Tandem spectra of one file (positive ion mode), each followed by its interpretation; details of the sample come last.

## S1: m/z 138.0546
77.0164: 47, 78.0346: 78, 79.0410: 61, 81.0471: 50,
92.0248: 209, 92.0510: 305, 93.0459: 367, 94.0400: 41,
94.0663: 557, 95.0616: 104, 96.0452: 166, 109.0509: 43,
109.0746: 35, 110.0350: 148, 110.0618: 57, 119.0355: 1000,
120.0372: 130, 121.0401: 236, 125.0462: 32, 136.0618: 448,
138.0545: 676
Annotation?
The ion is C7H8NO2+. This scan alone may not settle the call. Retention time: 20 s.

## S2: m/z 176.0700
103.0552: 408 (C8H7+ (loss of C2H3NO2)), 105.0458: 60, 116.0495: 108 (C8H6N+ (loss of C2H4O2)), 117.0540: 54,
119.0508: 65, 130.0655: 1000 (C9H8N+ (loss of CH2O2)), 131.0502: 70, 140.0506: 179,
140.9598: 58, 156.9630: 64, 158.0596: 740 (C10H8NO+ (loss of H2O)), 158.9711: 62,
159.0619: 54, 176.0725: 119 (C10H10NO2+ (precursor))
What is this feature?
Tentative composition C10H10NO2+. Possibly formed in the source. Estimated probability 0.56. Retention time: 165 s.

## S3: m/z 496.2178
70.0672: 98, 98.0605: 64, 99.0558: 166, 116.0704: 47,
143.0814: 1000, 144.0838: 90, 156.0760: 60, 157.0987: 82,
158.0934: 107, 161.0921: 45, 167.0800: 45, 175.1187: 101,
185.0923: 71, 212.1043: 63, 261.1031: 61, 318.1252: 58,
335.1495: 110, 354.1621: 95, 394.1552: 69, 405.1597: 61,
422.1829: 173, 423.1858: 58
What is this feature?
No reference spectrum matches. Formula: undetermined. Low-mass fragments fit 143.0814 C6H11N2O2+, 99.0558 C4H7N2O+, 98.0605 C5H8NO+. Retention time: 167 s.

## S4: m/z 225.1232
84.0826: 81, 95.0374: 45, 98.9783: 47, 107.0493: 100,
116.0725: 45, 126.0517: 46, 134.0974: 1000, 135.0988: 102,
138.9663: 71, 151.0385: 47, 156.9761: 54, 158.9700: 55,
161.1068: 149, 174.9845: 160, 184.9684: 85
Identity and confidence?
The ion is C11H17N2O3+. This scan alone may not settle the call. Retention time: 183 s.

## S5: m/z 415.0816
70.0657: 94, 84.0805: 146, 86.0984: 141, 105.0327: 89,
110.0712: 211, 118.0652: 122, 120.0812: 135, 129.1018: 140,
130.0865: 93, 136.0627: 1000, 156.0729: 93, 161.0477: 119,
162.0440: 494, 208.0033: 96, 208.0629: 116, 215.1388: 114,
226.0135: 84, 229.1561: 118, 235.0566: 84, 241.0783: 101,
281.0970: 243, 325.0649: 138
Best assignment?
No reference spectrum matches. Formula: undetermined. Low-mass fragments fit 130.0865 C6H12NO2+, 120.0812 C8H10N+, 118.0652 C8H8N+, 110.0712 C5H8N3+, 84.0805 C5H10N+, 70.0657 C4H8N+. Commonly read as 110.0712 (histidine immonium), though other structures fit. Retention time: 187 s.

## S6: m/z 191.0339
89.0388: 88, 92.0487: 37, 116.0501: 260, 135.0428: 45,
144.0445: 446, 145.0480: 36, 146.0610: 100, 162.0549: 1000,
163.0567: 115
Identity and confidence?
Tentative composition C10H7O4+. Another ion of the same compound would help confirm this. Much of the strong signal is not assigned to this ion. Retention time: 188 s.

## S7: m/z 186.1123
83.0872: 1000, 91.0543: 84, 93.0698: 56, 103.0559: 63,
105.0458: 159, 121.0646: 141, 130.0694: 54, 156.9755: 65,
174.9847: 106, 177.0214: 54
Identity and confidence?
Tentative composition C9H16NO3+. Much of the strong signal is not assigned to this ion. Retention time: 215 s.

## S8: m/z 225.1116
91.0552: 422, 93.0706: 105 (C7H9+ (loss of C5H8O4)), 105.0709: 153, 107.0882: 105,
109.0665: 112, 117.0704: 97 (C9H9+ (loss of C3H8O4)), 119.0860: 1000 (C9H11+ (loss of C3H6O4)), 121.0655: 353 (C8H9O+ (loss of C4H8O3)),
121.1029: 95, 133.1014: 323 (C10H13+ (loss of C2H4O4)), 135.1171: 119 (C10H15+ (loss of C2H2O4)), 137.0960: 462 (C9H13O+ (loss of C3H4O3)),
139.0067: 139, 147.0817: 85, 161.0938: 99, 174.9846: 97,
176.9815: 97, 184.9695: 130, 187.0052: 92, 205.0136: 86,
221.0506: 149, 223.0262: 127
Annotation?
Tentative composition C12H17O4+. Another ion of the same compound would help confirm this. Estimated probability 0.89. Retention time: 217 s.

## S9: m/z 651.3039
86.0985: 205, 136.0757: 139 (C8H10NO+), 166.0860: 303 (C9H12NO2+), 174.0553: 128 (C10H8NO2+),
297.1204: 131, 307.1641: 157 (C16H23N2O4+), 313.1207: 325 (C20H15N3O+•), 337.1191: 1000 (C19H17N2O4+),
338.1232: 708 (C16H20NO7+), 339.1325: 643 (C19H19N2O4+), 340.1408: 125 (C19H20N2O4+•), 345.1400: 126 (C13H21N4O7+),
369.1439: 240 (C20H21N2O5+), 370.1521: 225 (C20H22N2O5+•), 371.1627: 353, 478.1949: 996 (C23H30N2O9+•),
479.2038: 549 (C23H31N2O9+ (loss of C11H12N2)), 480.2128: 189 (C26H30N3O6+ (loss of C8H13NO3)), 510.2220: 322 (C27H32N3O7+ (loss of C7H11NO2)), 619.2778: 697 (C33H39N4O8+ (loss of CH4O)),
620.2795: 332, 651.3029: 302 (C34H43N4O9+ (precursor))
What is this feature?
C34H43N4O9+; most likely C34H42N4O9 as [M+H]+. No structure assigned. Estimated probability 0.88. Retention time: 252 s.
Chance of each structure for C34H42N4O9 [M+H]+: COC(=O)C1C(=O)c2c([nH]c(CC3NC(=O)C(C)=C3CCO)c2C)C1c1[nH]c(CC2NC(=O)C(CCO)=C2C)c(C)c1CCC(=O)O (in silico): 0.17 | none of these: 0.83

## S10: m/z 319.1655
95.0863: 42 (C7H11+), 106.0663: 85, 122.0615: 62, 124.0778: 72,
132.0805: 66 (C9H10N+ (loss of C8H13NO4)), 134.0602: 201 (C8H8NO+ (loss of C9H15NO3)), 135.0678: 107 (C8H9NO+•), 136.0766: 95 (C8H10NO+ (loss of C9H13NO3)),
148.0751: 1000 (C9H10NO+ (loss of C8H13NO3)), 149.0795: 118, 166.0868: 801 (C9H12NO2+ (loss of C8H11NO2)), 167.0901: 86,
176.0693: 157, 178.0866: 59 (C10H12NO2+ (loss of C7H11NO2)), 194.0806: 688 (C10H12NO3+ (loss of C7H11NO)), 195.0859: 94,
203.1148: 56, 259.1429: 95
What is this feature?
C17H23N2O4+; most likely C17H22N2O4 as [M+H]+. No structure assigned. Estimated probability 0.87. Retention time: 255 s.

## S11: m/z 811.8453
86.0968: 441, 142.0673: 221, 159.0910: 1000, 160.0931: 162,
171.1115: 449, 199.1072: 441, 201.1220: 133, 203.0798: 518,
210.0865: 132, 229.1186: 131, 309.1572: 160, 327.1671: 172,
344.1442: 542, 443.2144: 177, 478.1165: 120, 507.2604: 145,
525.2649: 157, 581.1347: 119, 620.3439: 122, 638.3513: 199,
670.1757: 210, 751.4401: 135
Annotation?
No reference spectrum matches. Formula: undetermined. Low-mass fragments fit 159.0910 C10H11N2+, 86.0968 C5H12N+. Commonly read as 159.0910 (tryptophan immonium), 86.0968 (leucine or isoleucine immonium), though other structures fit. Retention time: 259 s.

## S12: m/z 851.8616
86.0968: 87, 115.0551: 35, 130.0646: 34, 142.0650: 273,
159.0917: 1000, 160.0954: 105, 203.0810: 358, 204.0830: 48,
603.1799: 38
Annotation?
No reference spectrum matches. Formula: undetermined. Low-mass fragments fit 159.0917 C10H11N2+, 142.0650 C10H8N+, 86.0968 C5H12N+. Commonly read as 159.0917 (tryptophan immonium), though other structures fit. Retention time: 276 s.

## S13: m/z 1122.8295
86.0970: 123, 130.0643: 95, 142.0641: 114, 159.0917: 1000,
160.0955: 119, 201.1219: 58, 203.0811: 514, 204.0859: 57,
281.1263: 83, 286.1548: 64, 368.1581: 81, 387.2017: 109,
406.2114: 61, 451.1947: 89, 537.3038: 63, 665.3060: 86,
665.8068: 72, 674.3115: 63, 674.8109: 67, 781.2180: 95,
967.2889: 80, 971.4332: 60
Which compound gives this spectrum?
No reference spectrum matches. Formula: undetermined. Low-mass fragments fit 159.0917 C10H11N2+, 86.0970 C5H12N+. Commonly read as 159.0917 (tryptophan immonium), though other structures fit. Retention time: 277 s.

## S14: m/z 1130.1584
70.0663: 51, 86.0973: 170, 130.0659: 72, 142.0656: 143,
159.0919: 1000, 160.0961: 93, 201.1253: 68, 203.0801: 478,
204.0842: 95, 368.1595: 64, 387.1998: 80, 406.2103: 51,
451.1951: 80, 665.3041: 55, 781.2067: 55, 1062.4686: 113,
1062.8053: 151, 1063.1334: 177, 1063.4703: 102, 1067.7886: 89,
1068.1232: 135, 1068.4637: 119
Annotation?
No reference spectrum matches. Formula: undetermined. Low-mass fragments fit 159.0919 C10H11N2+, 142.0656 C10H8N+. Commonly read as 159.0919 (tryptophan immonium), though other structures fit. Retention time: 278 s.

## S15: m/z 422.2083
91.0544: 81 (C7H7+), 95.0863: 60 (C7H11+), 105.0697: 87 (C8H9+), 118.0650: 67 (C8H8N+),
120.0820: 301, 121.0999: 57, 130.0678: 133, 148.0750: 123 (C9H10NO+),
153.1039: 49, 166.0870: 53 (C9H12NO2+), 186.1285: 197 (C13H16N+), 187.1296: 53,
201.1405: 69, 202.1042: 63, 222.1286: 49 (C16H16N+), 229.1321: 127,
231.1489: 1000 (C14H19N2O+ (loss of C10H9NO3)), 232.1507: 211, 263.0795: 52, 277.1537: 73 (C15H21N2O3+ (loss of C9H7NO)),
333.2017: 85, 379.2008: 102 (C23H27N2O3+ (loss of HNCO))
Annotation?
Tentative composition C24H28N3O4+. Estimated probability 0.66. Retention time: 350 s.

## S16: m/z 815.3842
175.1482: 24 (C13H19+), 177.1618: 22, 191.1792: 46 (C14H23+), 201.0002: 44 (C5H6NaO7+),
201.1628: 28 (C15H21+), 203.0149: 31, 203.1771: 29, 205.1951: 58 (C15H25+),
235.1685: 31 (C15H23O2+), 257.0336: 28, 261.1825: 38 (C15H26NaO2+), 315.0322: 56 (C10H12NaO10+),
359.0225: 153 (C11H12NaO12+), 361.0375: 348 (C11H14NaO12+), 377.0331: 345 (C11H14NaO13+), 378.0384: 24,
379.0414: 32 (C18H12NaO8+), 439.3594: 74, 440.3606: 48, 695.3835: 52,
754.3890: 24, 815.3829: 1000 (C41H60NaO15+ (precursor))
Identity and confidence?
Tentatively Betavulgaroside II, CC1(C)CCC2(C(=O)O)CCC3(C)C(=CCC4C5(C)CCC(OC6OC(C(=O)O)C7OC(O)(C(=O)O)C(OCC(=O)O)OC7C6O)C(C)(C)C5CCC43C)C2C1 or a related isomer (C41H60O15, [M+Na]+). Estimated probability 0.55. Retention time: 387 s.
Chance of each structure for C41H60O15 [M+Na]+: Betavulgaroside II, CC1(C)CCC2(C(=O)O)CCC3(C)C(=CCC4C5(C)CCC(OC6OC(C(=O)O)C7OC(O)(C(=O)O)C(OCC(=O)O)OC7C6O)C(C)(C)C5CCC43C)C2C1: 0.55 | none of these: 0.45

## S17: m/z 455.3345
95.0864: 18 (C7H11+), 107.0843: 27, 115.0366: 110 (C3H8NaO3+), 121.1013: 33 (C9H13+),
135.1181: 17, 147.1143: 18, 149.1338: 25, 173.1326: 19 (C13H17+),
175.1477: 20 (C13H19+), 177.1647: 48 (C13H21+), 189.1650: 21, 199.1386: 19,
201.1614: 16, 203.1401: 17, 203.1802: 16 (C15H23+), 217.1581: 23 (C15H21O+),
245.1522: 19, 363.2844: 18, 369.2480: 19, 387.2635: 58,
405.2658: 25, 455.3344: 1000 (C24H48NaO6+ (precursor))
What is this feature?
C24H48NaO6+; most likely C24H48O6 as [M+Na]+. No structure assigned. This scan alone may not settle the call. Estimated probability 0.93. Retention time: 449 s.

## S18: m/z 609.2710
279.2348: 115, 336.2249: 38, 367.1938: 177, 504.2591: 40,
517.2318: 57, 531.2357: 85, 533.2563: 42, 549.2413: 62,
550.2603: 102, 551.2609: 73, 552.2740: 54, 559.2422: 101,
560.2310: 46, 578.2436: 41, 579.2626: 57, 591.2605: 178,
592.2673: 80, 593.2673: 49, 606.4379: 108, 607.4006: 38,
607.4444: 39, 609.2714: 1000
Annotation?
Tentative composition C35H37N4O6+. Retention time: 489 s.

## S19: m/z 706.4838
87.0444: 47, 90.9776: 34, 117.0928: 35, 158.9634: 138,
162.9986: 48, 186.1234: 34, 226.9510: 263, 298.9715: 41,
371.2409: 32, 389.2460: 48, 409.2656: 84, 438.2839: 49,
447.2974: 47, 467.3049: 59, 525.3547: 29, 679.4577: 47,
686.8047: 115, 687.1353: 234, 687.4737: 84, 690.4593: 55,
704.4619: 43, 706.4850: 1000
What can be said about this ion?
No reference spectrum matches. Formula: undetermined. Low-mass fragments fit 87.0444 C4H7O2+. Retention time: 721 s.

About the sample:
Species: Mus musculus
Instrument: maXis
Preparation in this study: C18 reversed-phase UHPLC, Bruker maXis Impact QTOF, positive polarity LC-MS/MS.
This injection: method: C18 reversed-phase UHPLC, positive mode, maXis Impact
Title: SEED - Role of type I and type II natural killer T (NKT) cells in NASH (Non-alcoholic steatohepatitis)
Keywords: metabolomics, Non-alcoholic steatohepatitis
